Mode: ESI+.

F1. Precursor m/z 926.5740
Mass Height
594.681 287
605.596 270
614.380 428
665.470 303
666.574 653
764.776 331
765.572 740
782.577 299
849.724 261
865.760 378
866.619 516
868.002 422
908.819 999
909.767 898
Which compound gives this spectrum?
Tentative composition C49H85NO13P+. It comes off at 2566 s.

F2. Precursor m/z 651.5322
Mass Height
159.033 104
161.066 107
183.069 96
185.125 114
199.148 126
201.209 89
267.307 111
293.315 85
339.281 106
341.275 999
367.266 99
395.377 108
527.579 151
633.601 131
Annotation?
Ion formula C43H71O4+; adduct and structure open. A better scan would help confirm this. Some main peaks are unassigned, so the spectrum may be mixed. It comes off at 2569 s.

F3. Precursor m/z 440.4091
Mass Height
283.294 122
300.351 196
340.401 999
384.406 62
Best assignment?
Ion formula C27H54NO3+; adduct and structure open. A better scan would help confirm this. Some main peaks are unassigned, so the spectrum may be mixed. It comes off at 2571 s.

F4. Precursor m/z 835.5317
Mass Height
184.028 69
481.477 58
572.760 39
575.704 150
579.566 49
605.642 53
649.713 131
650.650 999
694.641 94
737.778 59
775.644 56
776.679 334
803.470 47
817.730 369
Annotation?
Tentative composition C48H76NaO10+. Some main peaks are unassigned, so the spectrum may be mixed. It comes off at 2573 s.

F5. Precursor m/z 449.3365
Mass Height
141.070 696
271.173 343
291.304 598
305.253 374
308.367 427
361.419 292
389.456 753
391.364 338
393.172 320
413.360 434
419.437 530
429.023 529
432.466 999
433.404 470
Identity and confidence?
Tentative composition C26H45N2O4+. Some main peaks are unassigned, so the spectrum may be mixed. It comes off at 2584 s.

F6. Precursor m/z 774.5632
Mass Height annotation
184.039 999 C11H6NO2+
185.154 136 C11H21O2+
521.512 23
634.740 60
675.607 23
741.793 35
756.674 31
757.734 642
What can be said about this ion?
Tentative composition C42H81NO9P+. Likely class: Glycerophospholipids. It comes off at 2585 s.

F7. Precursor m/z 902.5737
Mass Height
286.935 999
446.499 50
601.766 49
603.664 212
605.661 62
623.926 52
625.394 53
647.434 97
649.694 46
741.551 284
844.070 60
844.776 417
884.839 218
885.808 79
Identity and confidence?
Tentative composition C47H85NO13P+. Another ion of the same compound would help confirm this. Some main peaks are unassigned, so the spectrum may be mixed. It comes off at 2599 s.

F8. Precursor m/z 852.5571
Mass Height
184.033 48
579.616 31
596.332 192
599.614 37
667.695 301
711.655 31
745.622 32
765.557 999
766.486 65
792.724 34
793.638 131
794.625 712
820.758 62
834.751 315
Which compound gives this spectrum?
Tentative composition C43H83NO13P+. Some main peaks are unassigned, so the spectrum may be mixed. It comes off at 2615 s.

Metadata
Source: Papio anubis
Mass spectrometer: LTQ Orbitrap Velos (Thermo Scientific)
Study design: Study of how moderate maternal nutrient restriction causing intrauterine growth restriction affects fetal baboon cardiac tissue. Lipidomics of fetal heart tissue was done, with fetuses from control-fed or 70% diet-restricted mothers.
Material: fetal cardiac tissue
Project: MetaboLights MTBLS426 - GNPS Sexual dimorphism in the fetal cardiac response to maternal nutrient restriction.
